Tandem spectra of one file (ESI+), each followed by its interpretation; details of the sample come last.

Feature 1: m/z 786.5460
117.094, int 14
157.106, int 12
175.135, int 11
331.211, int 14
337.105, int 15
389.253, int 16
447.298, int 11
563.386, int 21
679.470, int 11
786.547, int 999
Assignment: Tentatively the lipid PC O-36:6 (C44H78NO7P, [M+Na]+). Another ion of the same compound would help confirm this. Confidence 0.60. Elutes at 572 s.

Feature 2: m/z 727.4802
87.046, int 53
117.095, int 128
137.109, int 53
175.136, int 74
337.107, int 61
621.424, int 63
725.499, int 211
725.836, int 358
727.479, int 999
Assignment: Small ions: 137.109 C8H13N2+, 87.046 C4H7O2+. Elutes at 579 s.

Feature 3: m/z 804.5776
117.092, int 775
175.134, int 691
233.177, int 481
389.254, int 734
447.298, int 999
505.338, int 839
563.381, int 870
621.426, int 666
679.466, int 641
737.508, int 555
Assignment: No confident match or formula. Elutes at 588 s.

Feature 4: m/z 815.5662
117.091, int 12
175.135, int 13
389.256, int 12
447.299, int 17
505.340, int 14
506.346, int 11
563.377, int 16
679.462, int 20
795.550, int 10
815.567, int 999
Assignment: Tentative composition C46H81NaO8P+. Another ion of the same compound would help confirm this. Confidence 0.64. Elutes at 590 s.
Assigned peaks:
- m/z 117.091 C6H13O2+
- m/z 175.135 C9H19O3+
- m/z 815.567 precursor

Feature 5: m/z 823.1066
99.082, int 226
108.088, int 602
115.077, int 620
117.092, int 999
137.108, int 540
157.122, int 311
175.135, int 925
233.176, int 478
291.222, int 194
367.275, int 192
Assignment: Small ions: 137.108 C8H13N2+, 115.077 C6H11O2+, 99.082 C6H11O+. Elutes at 599 s.

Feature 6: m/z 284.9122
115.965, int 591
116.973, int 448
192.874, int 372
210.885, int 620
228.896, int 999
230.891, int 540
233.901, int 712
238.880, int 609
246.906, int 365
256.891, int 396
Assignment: Reads as inorganic or metal-containing ion. Confidence 0.80. Elutes at 616 s.

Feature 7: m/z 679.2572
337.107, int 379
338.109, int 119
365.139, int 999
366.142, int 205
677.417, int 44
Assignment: Candidate ion formulas, none certain: C33H43O15+ (score 0.16, explains 92%). Elutes at 619 s.

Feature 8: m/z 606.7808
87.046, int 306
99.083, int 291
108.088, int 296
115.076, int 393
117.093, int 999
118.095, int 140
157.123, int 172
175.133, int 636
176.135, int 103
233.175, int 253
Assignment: Small ions: 87.046 C4H7O2+. Elutes at 639 s.

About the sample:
Organism: Homo sapiens
MS platform: maXis
Preparation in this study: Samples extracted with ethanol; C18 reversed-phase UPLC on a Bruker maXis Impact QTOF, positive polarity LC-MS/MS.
Clinical group: healthy late preterm infant
Method: C18 RP-UPLC maXis Impact positive mode
Material: skin swab
MassIVE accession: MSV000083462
